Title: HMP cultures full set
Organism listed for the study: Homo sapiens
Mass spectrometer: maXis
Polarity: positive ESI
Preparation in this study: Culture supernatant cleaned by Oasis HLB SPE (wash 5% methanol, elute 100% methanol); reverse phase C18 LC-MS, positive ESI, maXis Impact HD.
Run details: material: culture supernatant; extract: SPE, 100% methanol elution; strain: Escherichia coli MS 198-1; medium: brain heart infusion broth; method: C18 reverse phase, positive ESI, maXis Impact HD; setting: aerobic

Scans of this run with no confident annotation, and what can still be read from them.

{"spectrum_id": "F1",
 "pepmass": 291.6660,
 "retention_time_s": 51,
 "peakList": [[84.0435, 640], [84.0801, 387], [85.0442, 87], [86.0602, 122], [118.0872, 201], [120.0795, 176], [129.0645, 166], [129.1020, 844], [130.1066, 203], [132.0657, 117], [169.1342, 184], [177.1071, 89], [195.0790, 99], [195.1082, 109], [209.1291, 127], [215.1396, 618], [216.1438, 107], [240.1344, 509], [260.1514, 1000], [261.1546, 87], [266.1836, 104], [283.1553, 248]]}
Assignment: Fragments with one fitting formula: 86.0602 C4H8NO+, 84.0801 C5H10N+. Formula: undetermined. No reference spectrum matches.

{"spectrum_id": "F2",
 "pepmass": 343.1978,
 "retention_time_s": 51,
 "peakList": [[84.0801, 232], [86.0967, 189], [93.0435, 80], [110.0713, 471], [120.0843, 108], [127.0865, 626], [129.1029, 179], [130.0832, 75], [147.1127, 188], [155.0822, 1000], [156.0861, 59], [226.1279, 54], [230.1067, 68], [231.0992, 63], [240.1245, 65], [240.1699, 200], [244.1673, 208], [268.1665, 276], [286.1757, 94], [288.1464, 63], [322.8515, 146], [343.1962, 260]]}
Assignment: Likely formula C15H26N4O5 ([M+H]+, ion C15H27N4O5+). A better scan would help confirm this. Confidence 0.74.
Fragment ions: 84.0801 C5H10N+ | 86.0967 C5H12N+ | 93.0435 C5H5N2+ | 110.0713 C5H8N3+ | 127.0865 C6H11N2O+ | 129.1029 C6H13N2O+ | 147.1127 C6H15N2O2+ | 155.0822 C7H11N2O2+ | 240.1699 C12H22N3O2+ | 286.1757 C13H24N3O4+ (C2H3NO lost) | 343.1962 precursor

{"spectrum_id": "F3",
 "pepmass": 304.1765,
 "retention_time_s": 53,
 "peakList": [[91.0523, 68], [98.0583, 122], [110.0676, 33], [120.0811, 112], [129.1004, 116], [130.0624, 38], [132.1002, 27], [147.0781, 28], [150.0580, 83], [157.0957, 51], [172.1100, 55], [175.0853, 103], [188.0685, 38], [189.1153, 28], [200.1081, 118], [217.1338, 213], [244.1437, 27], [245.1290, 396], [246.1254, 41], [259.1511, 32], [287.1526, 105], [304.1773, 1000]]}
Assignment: [M+H]+ of C15H21N5O2; probably N=C(N)NCCCC1NC(=O)C(Cc2ccccc2)NC1=O or a near isomer. Class: Carboxylic acids and derivatives. Confidence 0.70.
Fragment ions: 120.0811 C8H10N+ | 175.0853 C10H11N2O+ | 217.1338 C13H17N2O+ (C2H5N3O lost) | 244.1437 C14H18N3O+ (CH4N2O lost) | 245.1290 C14H17N2O2+ (CH5N3 lost) | 304.1773 precursor
Structure candidates for C15H21N5O2 [M+H]+, most likely first: N=C(N)NCCCC1NC(=O)C(Cc2ccccc2)NC1=O (70%) | not listed (30%)

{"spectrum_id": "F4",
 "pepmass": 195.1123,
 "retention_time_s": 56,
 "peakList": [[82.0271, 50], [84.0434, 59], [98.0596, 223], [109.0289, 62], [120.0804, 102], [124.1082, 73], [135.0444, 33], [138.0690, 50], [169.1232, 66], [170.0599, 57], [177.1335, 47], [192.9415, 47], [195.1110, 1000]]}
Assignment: Best ion formula, uncertain: C10H15N2O2+. Confidence 0.68.
Fragment ions: 84.0434 C4H6NO+ | 98.0596 C5H8NO+ (C5H7NO lost) | 109.0289 C6H5O2+ (C4H10N2 lost) | 120.0804 C8H10N+ (C2H5NO2 lost) | 135.0444 C8H7O2+ (C2H8N2 lost) | 195.1110 precursor

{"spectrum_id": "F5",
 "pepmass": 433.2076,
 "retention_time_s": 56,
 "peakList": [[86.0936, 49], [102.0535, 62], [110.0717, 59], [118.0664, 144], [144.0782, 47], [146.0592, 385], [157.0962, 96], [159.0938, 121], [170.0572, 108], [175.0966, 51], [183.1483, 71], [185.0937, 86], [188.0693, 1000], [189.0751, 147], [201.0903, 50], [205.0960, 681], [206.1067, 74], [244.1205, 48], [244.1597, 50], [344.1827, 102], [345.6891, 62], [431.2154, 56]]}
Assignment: Best ion formula, uncertain: C19H30N4NaO6+. Another ion of the same compound would help confirm this. Confidence 0.57.
Fragment ions: 110.0717 C5H8N3+ | 144.0782 C8H11NNa+ | 146.0592 C9H8NO+ | 157.0962 C7H13N2O2+ | 170.0572 C9H9NNaO+ | 183.1483 C10H19N2O+ | 185.0937 C11H14NaO+ | 188.0693 C11H10NO2+ | 201.0903 C13H13O2+ | 205.0960 C11H13N2O2+

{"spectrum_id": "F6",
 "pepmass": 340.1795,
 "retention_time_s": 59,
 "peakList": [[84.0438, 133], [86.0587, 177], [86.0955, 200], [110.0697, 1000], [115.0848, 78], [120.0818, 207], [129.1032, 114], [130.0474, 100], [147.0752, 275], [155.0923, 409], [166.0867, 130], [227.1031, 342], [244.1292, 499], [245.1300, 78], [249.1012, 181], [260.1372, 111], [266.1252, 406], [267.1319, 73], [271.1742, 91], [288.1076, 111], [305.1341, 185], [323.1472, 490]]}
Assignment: [M+H]+ of C18H21N5O2; probably Alogliptin, Cn1c(=O)cc(N2CCCC(N)C2)n(Cc2ccccc2C#N)c1=O or a near isomer. A better scan would help confirm this. Confidence 0.74.
Fragment ions: 84.0438 C4H6NO+ | 86.0955 C5H12N+ | 110.0697 C5H8N3+ | 155.0923 C6H11N4O+ | 166.0867 C9H12NO2+ | 227.1031 C13H13N3O+• | 244.1292 C13H16N4O+• | 249.1012 C16H13N2O+ (C2H9N3O lost) | 260.1372 C14H18N3O2+ (C4H4N2 lost) | 323.1472 C18H19N4O2+ (NH3 lost)
Structure candidates for C18H21N5O2 [M+H]+, most likely first: Alogliptin, Cn1c(=O)cc(N2CCCC(N)C2)n(Cc2ccccc2C#N)c1=O (40%) | not listed (60%)

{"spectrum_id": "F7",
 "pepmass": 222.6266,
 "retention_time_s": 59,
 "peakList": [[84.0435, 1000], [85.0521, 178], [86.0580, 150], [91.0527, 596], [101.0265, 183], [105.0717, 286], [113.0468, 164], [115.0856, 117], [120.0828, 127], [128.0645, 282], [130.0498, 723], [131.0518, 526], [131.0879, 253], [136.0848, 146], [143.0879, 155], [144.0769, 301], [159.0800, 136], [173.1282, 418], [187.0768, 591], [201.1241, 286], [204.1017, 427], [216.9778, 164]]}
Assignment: Formula: undetermined. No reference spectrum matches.

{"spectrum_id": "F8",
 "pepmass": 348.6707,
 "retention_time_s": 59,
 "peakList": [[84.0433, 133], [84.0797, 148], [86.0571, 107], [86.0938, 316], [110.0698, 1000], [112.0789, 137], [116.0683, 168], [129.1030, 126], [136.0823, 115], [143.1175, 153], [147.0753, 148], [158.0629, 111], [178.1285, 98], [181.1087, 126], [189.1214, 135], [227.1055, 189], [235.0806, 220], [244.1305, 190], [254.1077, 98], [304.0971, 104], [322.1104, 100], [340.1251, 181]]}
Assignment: Fragments with one fitting formula: 147.0753 C5H11N2O3+, 129.1030 C6H13N2O+, 84.0797 C5H10N+. Formula: undetermined. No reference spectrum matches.

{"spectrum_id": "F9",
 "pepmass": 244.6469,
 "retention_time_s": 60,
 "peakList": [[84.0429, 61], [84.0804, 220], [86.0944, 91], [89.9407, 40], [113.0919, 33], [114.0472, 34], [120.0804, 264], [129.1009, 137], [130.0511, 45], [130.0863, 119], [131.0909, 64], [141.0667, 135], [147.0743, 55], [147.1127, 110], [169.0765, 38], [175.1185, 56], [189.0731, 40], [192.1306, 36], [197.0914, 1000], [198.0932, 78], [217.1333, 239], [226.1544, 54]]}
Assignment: Formula: undetermined. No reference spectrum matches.

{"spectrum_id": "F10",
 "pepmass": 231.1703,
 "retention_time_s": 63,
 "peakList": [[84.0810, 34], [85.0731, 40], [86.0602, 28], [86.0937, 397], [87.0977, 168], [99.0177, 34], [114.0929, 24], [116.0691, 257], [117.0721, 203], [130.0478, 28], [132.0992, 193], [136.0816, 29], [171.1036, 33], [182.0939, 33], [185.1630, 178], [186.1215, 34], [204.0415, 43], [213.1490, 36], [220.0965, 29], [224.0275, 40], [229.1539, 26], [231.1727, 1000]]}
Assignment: Fragments with one fitting formula: 116.0691 C5H10NO2+, 86.0602 C4H8NO+, 84.0810 C5H10N+. Formula: undetermined. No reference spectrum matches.

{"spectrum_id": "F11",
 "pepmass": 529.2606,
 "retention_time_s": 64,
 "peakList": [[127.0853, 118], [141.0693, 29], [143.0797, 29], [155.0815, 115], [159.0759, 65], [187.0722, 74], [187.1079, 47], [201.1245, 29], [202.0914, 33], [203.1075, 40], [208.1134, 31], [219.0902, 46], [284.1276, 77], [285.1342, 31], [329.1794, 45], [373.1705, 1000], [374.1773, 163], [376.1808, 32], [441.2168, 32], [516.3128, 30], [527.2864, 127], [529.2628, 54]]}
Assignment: Likely formula C22H36N6O9 ([M+H]+, ion C22H37N6O9+). Confidence 0.82.
Fragment ions: 127.0853 C6H11N2O+ | 155.0815 C7H11N2O2+ | 159.0759 C6H11N2O3+ | 187.1079 C8H15N2O3+ | 203.1075 C13H15O2+ | 219.0902 C15H11N2+ | 284.1276 C17H18NO3+ | 373.1705 C15H25N4O7+ | 374.1773 C17H28NO8+ | 529.2628 precursor

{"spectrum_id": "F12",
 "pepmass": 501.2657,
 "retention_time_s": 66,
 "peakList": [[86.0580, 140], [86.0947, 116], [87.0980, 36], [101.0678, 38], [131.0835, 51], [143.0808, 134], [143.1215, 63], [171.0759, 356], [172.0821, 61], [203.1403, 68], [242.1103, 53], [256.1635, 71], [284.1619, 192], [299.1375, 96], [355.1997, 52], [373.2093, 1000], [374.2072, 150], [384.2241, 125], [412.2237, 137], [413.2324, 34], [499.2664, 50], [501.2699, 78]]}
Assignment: Likely formula C21H36N6O8 ([M+H]+, ion C21H37N6O8+). A better scan would help confirm this. Confidence 0.75.
Fragment ions: 143.0808 C6H11N2O2+ | 171.0759 C7H11N2O3+ | 284.1619 C18H22NO2+ | 374.2072 C20H28N3O4+ | 384.2241 C17H30N5O5+

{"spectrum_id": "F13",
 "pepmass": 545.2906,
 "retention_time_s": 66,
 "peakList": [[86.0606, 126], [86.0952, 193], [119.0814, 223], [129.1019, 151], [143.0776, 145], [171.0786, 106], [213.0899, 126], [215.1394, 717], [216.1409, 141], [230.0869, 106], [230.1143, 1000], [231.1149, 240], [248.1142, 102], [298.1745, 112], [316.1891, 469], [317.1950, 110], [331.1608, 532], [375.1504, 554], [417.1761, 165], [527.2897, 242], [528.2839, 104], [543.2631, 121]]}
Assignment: Best ion formula, uncertain: C23H41N6O9+. Confidence 0.57.
Fragment ions: 86.0606 C4H8NO+ | 86.0952 C5H12N+ | 119.0814 C4H11N2O2+ | 129.1019 C6H13N2O+ | 171.0786 C10H9N3+• | 213.0899 C14H13O2+ | 215.1394 C10H19N2O3+ | 248.1142 C11H14N5O2+ | 298.1745 C14H24N3O4+ | 316.1891 C19H26NO3+ | 331.1608 C13H23N4O6+ | 375.1504 C14H23N4O8+ | 417.1761 C20H25N4O6+
Structure candidates for C23H40N6O9 [M+H]+, most likely first: CCC(C)C(N)C(=O)NC(C(=O)NC(C(=O)NC(CC(N)=O)C(=O)N1CCCC1C(=O)O)C(C)O)C(C)O (29%) | not listed (71%)

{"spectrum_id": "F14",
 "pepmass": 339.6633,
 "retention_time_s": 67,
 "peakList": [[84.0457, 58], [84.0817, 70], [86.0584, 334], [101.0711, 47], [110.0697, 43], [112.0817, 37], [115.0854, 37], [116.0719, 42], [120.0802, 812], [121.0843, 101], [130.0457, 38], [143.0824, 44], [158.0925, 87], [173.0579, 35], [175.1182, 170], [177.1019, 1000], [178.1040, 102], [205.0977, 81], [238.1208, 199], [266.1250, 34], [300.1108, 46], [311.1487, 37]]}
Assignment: Fragments with one fitting formula: 120.0802 C8H10N+, 84.0817 C5H10N+. Formula: undetermined. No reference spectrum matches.

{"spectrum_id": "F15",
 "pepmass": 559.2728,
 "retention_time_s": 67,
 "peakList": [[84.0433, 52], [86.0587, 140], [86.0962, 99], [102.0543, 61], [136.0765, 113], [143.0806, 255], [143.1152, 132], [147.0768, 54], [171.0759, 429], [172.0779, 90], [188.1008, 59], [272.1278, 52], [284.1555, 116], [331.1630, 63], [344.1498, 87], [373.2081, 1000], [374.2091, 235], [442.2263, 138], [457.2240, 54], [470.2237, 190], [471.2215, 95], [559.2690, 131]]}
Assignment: Likely formula C23H38N6O10 ([M+H]+, ion C23H39N6O10+). A better scan would help confirm this. Confidence 0.88.
Fragment ions: 84.0433 C4H6NO+ | 86.0962 C5H12N+ | 102.0543 C4H8NO2+ | 136.0765 C8H10NO+ | 143.0806 C6H11N2O2+ | 147.0768 C5H11N2O3+ | 171.0759 C7H11N2O3+ | 272.1278 C16H18NO3+ | 284.1555 C8H22N5O6+ | 331.1630 C18H23N2O4+ | 442.2263 C19H32N5O7+ | 457.2240 C15H33N6O10+ | 470.2237 C20H32N5O8+ (C3H7NO2 lost) | 471.2215 C19H31N6O8+ (C4H8O2 lost) | 559.2690 precursor

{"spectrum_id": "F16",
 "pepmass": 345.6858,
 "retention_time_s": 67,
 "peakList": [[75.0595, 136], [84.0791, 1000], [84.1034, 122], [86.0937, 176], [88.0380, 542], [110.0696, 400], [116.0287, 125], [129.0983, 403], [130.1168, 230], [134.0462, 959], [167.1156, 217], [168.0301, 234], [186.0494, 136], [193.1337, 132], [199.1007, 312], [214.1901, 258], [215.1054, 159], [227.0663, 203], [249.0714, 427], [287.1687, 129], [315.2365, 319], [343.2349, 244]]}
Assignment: Fragments with one fitting formula: 88.0380 C3H6NO2+. Formula: undetermined. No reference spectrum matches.

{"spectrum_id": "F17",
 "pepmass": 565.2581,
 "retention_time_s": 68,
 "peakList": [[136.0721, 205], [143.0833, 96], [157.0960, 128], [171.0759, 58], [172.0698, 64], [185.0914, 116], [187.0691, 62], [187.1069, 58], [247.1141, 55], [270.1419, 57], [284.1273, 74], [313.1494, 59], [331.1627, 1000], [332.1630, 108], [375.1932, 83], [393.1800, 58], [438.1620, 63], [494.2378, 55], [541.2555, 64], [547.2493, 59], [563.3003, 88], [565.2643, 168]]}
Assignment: Likely formula C25H36N6O9 ([M+H]+, ion C25H37N6O9+). Class: Polypeptides. A better scan would help confirm this. Confidence 0.80.
Fragment ions: 136.0721 C3H10N3O3+ | 157.0960 C7H13N2O2+ | 171.0759 C7H11N2O3+ | 185.0914 C8H13N2O3+ | 187.1069 C8H15N2O3+ | 247.1141 C7H15N6O4+ | 284.1273 C17H18NO3+ | 393.1800 C23H25N2O4+ | 547.2493 C25H35N6O8+ (H2O lost) | 565.2643 precursor

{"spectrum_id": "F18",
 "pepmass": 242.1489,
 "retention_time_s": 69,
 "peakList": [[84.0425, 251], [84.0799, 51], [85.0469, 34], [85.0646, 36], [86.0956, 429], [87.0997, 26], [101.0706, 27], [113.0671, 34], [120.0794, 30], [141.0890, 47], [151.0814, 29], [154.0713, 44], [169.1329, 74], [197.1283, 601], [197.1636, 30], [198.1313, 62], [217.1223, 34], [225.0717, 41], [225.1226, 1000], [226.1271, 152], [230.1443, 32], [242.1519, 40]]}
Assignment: Tentatively CC(C)CC1NC(=O)C(CCC(N)=O)NC1=O or a related isomer (C11H19N3O3, [M+H]+). Confidence 0.68.
Fragment ions: 84.0799 C5H10N+ | 86.0956 C5H12N+ | 169.1329 C9H17N2O+ (C2H3NO2 lost) | 197.1283 C10H17N2O2+ (CH3NO lost) | 225.1226 C11H17N2O3+ (NH3 lost) | 242.1519 precursor
Structure candidates for C11H19N3O3 [M+H]+, most likely first: CC(C)CC1NC(=O)C(CCC(N)=O)NC1=O (68%) | 3-(5-butan-2-yl-3,6-dioxopiperazin-2-yl)propanamide, CCC(C)C1NC(=O)C(CCC(N)=O)NC1=O (in silico) (3%) | not listed (29%)

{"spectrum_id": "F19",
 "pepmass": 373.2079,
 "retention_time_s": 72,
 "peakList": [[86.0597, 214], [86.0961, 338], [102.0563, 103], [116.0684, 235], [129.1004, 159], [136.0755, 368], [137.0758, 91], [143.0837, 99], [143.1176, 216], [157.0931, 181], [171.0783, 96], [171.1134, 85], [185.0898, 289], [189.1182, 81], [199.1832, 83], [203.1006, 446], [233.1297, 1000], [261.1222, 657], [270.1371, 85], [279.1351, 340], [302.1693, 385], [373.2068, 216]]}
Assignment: Likely formula C16H28N4O6 ([M+H]+, ion C16H29N4O6+). Class: Carboxylic acids and derivatives. Confidence 0.94.
Fragment ions: 86.0597 C4H8NO+ | 86.0961 C5H12N+ | 136.0755 C8H10NO+ | 143.1176 C7H15N2O+ | 171.1134 C8H15N2O2+ | 203.1006 C8H15N2O4+ | 261.1222 C14H17N2O3+ | 279.1351 C14H19N2O4+ (C2H10N2O2 lost) | 302.1693 C13H24N3O5+ (C3H5NO lost) | 373.2068 precursor
Structure candidates for C16H28N4O6 [M+H]+, most likely first: CC(C)CC(NC(=O)CNC(=O)C1CC(O)CN1C(=O)C(C)N)C(=O)O (in silico) (13%) | not listed (87%)

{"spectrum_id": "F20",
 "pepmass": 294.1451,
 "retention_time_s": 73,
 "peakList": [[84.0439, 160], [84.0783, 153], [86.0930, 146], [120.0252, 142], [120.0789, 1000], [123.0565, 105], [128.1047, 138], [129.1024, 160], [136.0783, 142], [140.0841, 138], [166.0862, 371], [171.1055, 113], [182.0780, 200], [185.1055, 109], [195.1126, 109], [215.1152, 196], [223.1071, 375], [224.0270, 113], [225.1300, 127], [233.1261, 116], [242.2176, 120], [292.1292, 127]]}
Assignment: Best ion formula, uncertain: C14H20N3O4+. Confidence 0.55.
Fragment ions: 84.0439 C4H6NO+ | 129.1024 C6H13N2O+ | 166.0862 C9H12NO2+ | 185.1055 C12H13N2+ | 195.1126 C10H15N2O2+ (C4H5NO2 lost) | 223.1071 C11H15N2O3+ (C3H5NO lost) | 233.1261 C13H17N2O2+ (CH3NO2 lost)

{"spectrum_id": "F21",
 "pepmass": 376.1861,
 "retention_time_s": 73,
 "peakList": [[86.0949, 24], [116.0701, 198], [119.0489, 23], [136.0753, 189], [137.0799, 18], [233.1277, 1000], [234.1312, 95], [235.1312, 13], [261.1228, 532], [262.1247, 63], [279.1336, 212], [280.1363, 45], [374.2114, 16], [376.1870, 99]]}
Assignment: [M+H]+ of C19H25N3O5; probably Pro-Tyr-Pro, O=C(NC(Cc1ccc(O)cc1)C(=O)N1CCCC1C(=O)O)C1CCCN1 or a near isomer. Confidence 0.74.
Fragment ions: 116.0701 C5H10NO2+ | 136.0753 C8H10NO+ | 233.1277 C13H17N2O2+ | 261.1228 C14H17N2O3+ | 279.1336 C14H19N2O4+ (C5H7NO lost) | 376.1870 precursor
Structure candidates for C19H25N3O5 [M+H]+, most likely first: Pro-Tyr-Pro, O=C(NC(Cc1ccc(O)cc1)C(=O)N1CCCC1C(=O)O)C1CCCN1 (74%) | not listed (26%)

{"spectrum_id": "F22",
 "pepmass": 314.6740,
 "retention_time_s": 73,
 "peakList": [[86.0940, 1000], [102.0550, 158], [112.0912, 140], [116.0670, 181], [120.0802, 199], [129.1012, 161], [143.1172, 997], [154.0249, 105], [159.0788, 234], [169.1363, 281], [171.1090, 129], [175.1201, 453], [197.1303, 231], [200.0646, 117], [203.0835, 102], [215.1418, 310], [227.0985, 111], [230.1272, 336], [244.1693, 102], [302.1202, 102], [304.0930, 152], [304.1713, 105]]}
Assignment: Fragments with one fitting formula: 102.0550 C4H8NO2+. Formula: undetermined. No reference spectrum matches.
